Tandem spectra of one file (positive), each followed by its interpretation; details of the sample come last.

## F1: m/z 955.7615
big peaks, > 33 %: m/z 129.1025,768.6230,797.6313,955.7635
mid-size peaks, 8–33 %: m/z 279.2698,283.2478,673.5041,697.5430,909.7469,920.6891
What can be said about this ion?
By mass alone: 129.1025 C6H13N2O+. No confident formula. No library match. Observed at 702 s. Collision energy 35.

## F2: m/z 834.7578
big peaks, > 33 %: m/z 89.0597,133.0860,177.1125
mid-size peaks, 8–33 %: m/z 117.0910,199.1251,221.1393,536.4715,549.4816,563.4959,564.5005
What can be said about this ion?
Ion formula probably C52H100NO6+. A better scan would help confirm this. Observed at 702 s. Collision energy 35.
Peak formulas, by exact mass: 564.5005 C35H66NO4+; 117.0910 C6H13O2+

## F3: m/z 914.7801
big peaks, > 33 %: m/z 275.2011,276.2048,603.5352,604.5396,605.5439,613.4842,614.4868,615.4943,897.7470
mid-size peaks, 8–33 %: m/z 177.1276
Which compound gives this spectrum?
The ion is C57H104NO7+. A better scan would help confirm this. Observed at 703 s. Collision energy 35.

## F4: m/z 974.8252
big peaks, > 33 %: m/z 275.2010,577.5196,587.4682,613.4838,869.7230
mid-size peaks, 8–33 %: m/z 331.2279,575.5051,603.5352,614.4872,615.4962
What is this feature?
No confident formula. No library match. Observed at 704 s. Collision energy 35.

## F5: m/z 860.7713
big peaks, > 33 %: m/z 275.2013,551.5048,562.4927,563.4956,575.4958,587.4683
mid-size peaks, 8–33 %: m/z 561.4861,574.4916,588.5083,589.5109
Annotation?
Likely formula C54H98O6 ([M+NH4]+, ion C54H102NO6+). Observed at 705 s. Collision energy 35.

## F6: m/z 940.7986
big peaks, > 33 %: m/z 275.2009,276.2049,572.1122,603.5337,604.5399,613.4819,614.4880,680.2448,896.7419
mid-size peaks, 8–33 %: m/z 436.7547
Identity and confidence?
Ion formula probably C57H107NNaO7+. Another ion of the same compound would help confirm this. Observed at 705 s. Collision energy 35.
Peak formulas, by exact mass: 896.7419 C55H101NaO7+•; 614.4880 C37H67NaO5+•; 613.4819 C37H66NaO5+; 275.2009 C18H27O2+

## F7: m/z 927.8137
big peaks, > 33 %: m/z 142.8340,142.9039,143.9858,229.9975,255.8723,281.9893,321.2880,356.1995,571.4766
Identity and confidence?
Ion formula probably C58H107N2O6+. Another ion of the same compound would help confirm this. Observed at 705 s. Collision energy 35.

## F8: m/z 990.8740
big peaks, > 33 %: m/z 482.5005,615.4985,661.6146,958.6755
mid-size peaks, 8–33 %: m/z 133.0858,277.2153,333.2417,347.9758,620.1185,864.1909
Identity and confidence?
By mass alone: 133.0858 C6H13O3+. Often a marker: 133.0858 (polyethylene glycol unit); isomers are possible. No confident formula. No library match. Observed at 706 s. Collision energy 35.

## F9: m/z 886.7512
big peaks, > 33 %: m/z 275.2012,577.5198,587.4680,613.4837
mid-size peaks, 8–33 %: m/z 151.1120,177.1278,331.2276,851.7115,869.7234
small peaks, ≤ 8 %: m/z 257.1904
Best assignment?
Ion formula probably C55H100NO7+. Observed at 706 s. Collision energy 35.
Peak formulas, by exact mass: 869.7234 C55H97O7+ loss of NH3; 851.7115 C55H95O6+ loss of H2O + NH3; 613.4837 C39H65O5+; 587.4680 C37H63O5+; 577.5198 C37H69O4+; 331.2276 C21H31O3+; 275.2012 C18H27O2+; 257.1904 C18H25O+; 177.1278 C12H17O+; 151.1120 C10H15O+

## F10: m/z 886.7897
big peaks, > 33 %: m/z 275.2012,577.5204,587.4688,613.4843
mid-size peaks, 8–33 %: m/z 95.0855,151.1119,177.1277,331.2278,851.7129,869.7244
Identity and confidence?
Ion formula probably C56H104NO6+. The spectrum may be mixed. Observed at 707 s. Collision energy 35.
Peak formulas, by exact mass: 587.4688 C37H63O5+; 577.5204 C37H69O4+; 331.2278 C21H31O3+; 275.2012 C18H27O2+; 177.1277 C12H17O+; 151.1119 C10H15O+; 95.0855 C7H11+

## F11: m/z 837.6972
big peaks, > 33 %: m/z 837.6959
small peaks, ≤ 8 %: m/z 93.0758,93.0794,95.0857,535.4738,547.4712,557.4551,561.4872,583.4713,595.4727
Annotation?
The ion is C52H94NaO6+. Likely class: Glycerolipids. Observed at 707 s. Collision energy 35.
Peak formulas, by exact mass: 837.6959 C52H94NaO6+ (precursor); 595.4727 C37H64NaO4+; 535.4738 C34H63O4+; 95.0857 C7H11+

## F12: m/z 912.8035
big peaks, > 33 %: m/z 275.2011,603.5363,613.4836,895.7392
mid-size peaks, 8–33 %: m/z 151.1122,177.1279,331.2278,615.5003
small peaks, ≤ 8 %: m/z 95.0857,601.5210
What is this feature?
Likely formula C58H102O6 ([M+NH4]+, ion C58H106NO6+). The spectrum may be mixed. Observed at 708 s. Collision energy 35.
Peak formulas, by exact mass: 615.5003 C39H67O5+; 613.4836 C39H65O5+; 603.5363 C39H71O4+; 601.5210 C39H69O4+; 331.2278 C21H31O3+; 275.2011 C18H27O2+; 177.1279 C12H17O+; 151.1122 C10H15O+; 95.0857 C7H11+

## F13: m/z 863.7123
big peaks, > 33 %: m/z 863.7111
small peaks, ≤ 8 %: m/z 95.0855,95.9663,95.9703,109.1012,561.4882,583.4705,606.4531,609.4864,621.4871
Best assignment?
Ion formula probably C54H96NaO6+. Observed at 708 s. Collision energy 35.
Peak formulas, by exact mass: 863.7111 C54H96NaO6+ (precursor); 621.4871 C39H66NaO4+; 109.1012 C8H13+; 95.0855 C7H11+

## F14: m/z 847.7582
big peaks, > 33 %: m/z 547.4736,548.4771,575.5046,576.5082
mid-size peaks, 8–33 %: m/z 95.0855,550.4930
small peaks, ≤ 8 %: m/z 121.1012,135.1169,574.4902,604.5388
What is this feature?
The ion is C53H100NO6+. The selected precursor is its M+1 isotope peak. Observed at 712 s. Collision energy 35.

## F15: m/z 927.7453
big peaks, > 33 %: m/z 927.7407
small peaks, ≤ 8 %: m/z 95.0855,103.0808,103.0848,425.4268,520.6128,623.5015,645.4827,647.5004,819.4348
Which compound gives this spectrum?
The ion is C59H100NaO6+. A better scan would help confirm this. Observed at 714 s. Collision energy 35.

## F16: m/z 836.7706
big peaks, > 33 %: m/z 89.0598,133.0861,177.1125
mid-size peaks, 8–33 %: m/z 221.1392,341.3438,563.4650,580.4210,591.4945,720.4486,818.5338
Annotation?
By mass alone: 133.0861 C6H13O3+, 89.0598 C4H9O2+. Often a marker: 133.0861 (polyethylene glycol unit), 89.0598 (polyethylene glycol unit); isomers are possible. No confident formula. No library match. Observed at 715 s. Collision energy 35.

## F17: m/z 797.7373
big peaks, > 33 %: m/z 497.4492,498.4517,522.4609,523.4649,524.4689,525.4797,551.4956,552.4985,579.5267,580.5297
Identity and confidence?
Ion formula probably C48H97N2O6+. Another ion of the same compound would help confirm this. Observed at 715 s. Collision energy 35.

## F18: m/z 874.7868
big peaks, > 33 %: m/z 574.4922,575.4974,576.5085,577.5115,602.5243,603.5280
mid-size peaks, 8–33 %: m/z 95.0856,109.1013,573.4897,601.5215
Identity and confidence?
The ion is C55H104NO6+. Observed at 716 s. Collision energy 35.

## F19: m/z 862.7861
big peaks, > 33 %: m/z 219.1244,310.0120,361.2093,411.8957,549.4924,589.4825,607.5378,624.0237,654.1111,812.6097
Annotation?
Ion formula probably C54H104NO6+. A better scan would help confirm this. Some main peaks are unassigned, so the spectrum may be mixed. Observed at 716 s. Collision energy 35.

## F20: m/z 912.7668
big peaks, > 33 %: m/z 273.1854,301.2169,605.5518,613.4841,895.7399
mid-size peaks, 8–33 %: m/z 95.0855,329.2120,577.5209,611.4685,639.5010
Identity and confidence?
Ion formula probably C57H102NO7+. Observed at 716 s. Collision energy 35.
Peak formulas, by exact mass: 895.7399 C57H99O7+ loss of NH3; 639.5010 C41H67O5+; 613.4841 C39H65O5+; 611.4685 C39H63O5+; 605.5518 C39H73O4+; 577.5209 C37H69O4+; 329.2120 C21H29O3+; 301.2169 C20H29O2+; 273.1854 C18H25O2+; 95.0855 C7H11+

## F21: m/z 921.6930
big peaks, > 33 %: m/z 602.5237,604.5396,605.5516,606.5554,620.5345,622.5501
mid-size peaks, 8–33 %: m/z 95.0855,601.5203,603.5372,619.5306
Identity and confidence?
By mass alone: 95.0855 C7H11+. No confident formula. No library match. Observed at 717 s. Collision energy 35.

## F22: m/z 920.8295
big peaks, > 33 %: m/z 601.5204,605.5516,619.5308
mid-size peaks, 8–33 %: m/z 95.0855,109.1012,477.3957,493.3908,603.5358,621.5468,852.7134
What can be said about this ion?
Ion formula probably C57H110NO7+. Observed at 718 s. Collision energy 35.
Peak formulas, by exact mass: 621.5468 C39H73O5+; 619.5308 C39H71O5+; 605.5516 C39H73O4+; 603.5358 C39H71O4+; 493.3908 C30H53O5+; 477.3957 C30H53O4+; 109.1012 C8H13+; 95.0855 C7H11+

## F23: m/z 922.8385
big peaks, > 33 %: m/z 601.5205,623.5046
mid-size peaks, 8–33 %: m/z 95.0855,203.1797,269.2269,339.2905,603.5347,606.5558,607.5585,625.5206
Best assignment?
The ion is C57H110NO7+. The selected precursor is its M+2 isotope peak. The spectrum may be mixed. Observed at 718 s. Collision energy 35.

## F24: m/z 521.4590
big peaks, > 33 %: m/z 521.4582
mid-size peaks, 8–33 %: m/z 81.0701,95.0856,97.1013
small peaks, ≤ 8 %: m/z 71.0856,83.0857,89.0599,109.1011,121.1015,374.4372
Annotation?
Likely formula C33H62O5 ([M+H-H2O]+, ion C33H61O4+). Likely class: Glycerolipids. A better scan would help confirm this. Observed at 718 s. Collision energy 35.
Peak formulas, by exact mass: 521.4582 C33H61O4+ (precursor); 109.1011 C8H13+; 97.1013 C7H13+; 95.0856 C7H11+; 83.0857 C6H11+; 81.0701 C6H9+; 71.0856 C5H11+

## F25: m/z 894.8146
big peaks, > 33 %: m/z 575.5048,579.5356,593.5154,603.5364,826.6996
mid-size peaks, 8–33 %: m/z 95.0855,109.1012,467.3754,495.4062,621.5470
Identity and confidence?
Likely formula C55H104O7 ([M+NH4]+, ion C55H108NO7+). Observed at 718 s. Collision energy 35.
Peak formulas, by exact mass: 621.5470 C39H73O5+; 593.5154 C37H69O5+; 579.5356 C37H71O4+; 495.4062 C30H55O5+; 109.1012 C8H13+; 95.0855 C7H11+

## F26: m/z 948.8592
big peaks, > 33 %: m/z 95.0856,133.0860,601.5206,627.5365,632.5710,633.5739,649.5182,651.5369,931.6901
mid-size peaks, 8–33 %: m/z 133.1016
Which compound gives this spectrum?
By mass alone: 133.1016 C10H13+, 133.0860 C6H13O3+, 95.0856 C7H11+. Often a marker: 133.0860 (polyethylene glycol unit); isomers are possible. No confident formula. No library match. Observed at 718 s. Collision energy 35.

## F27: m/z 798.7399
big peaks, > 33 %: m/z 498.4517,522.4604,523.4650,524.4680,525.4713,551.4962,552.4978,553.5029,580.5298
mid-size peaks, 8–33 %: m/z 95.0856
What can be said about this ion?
By mass alone: 95.0856 C7H11+. No confident formula. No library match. Observed at 718 s. Collision energy 35.

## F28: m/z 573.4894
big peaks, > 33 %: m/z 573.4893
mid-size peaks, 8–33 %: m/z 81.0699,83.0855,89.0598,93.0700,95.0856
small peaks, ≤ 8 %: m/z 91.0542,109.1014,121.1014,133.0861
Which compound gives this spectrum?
Ion formula probably C37H65O4+. A better scan would help confirm this. Observed at 719 s. Collision energy 35.
Peak formulas, by exact mass: 573.4893 C37H65O4+ (precursor); 109.1014 C8H13+; 95.0856 C7H11+; 93.0700 C7H9+; 91.0542 C7H7+; 83.0855 C6H11+; 81.0699 C6H9+

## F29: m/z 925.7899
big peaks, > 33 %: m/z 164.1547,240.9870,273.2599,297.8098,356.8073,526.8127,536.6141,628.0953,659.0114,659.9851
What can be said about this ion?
Ion formula probably C57H106NaO7+. Another ion of the same compound would help confirm this. Some main peaks are unassigned, so the spectrum may be mixed. Observed at 719 s. Collision energy 35.

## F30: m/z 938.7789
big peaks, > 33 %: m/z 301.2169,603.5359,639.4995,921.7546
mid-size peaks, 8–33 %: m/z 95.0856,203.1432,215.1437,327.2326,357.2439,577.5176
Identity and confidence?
By mass alone: 95.0856 C7H11+. No confident formula. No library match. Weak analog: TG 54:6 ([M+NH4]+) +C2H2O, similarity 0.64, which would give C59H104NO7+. Observed at 720 s. Collision energy 35.

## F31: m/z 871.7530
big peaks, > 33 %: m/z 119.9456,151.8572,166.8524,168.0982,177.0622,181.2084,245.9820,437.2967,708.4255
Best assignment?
Ion formula probably C59H99O4+. A better scan would help confirm this. Some main peaks are unassigned, so the spectrum may be mixed. Observed at 720 s. Collision energy 35.

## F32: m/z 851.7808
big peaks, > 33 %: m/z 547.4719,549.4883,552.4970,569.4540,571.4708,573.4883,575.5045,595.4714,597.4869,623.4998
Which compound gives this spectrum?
No confident formula. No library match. The spectrum may be mixed. Observed at 720 s. Collision energy 35.

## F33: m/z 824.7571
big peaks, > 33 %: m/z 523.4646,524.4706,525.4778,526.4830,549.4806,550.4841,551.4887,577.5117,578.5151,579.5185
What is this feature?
No confident formula. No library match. Observed at 721 s. Collision energy 35.

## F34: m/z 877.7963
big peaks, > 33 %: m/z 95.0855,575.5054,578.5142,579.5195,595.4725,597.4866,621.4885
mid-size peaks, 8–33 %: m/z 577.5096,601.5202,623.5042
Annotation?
Ion formula probably C54H105N2O6+. Another ion of the same compound would help confirm this. The spectrum may be mixed. Observed at 722 s. Collision energy 35.

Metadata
Organism or sample type: Homo sapiens
Acquired on: Obitrap ID-X Tribrid
Sample metadata: material: tibial bone; clinical group: deceased body donor; method: reversed-phase C18, positive ESI, lipidomics; decomposition stage: Fresh; time: 2-10 days (fresh, pre-placement)
Title: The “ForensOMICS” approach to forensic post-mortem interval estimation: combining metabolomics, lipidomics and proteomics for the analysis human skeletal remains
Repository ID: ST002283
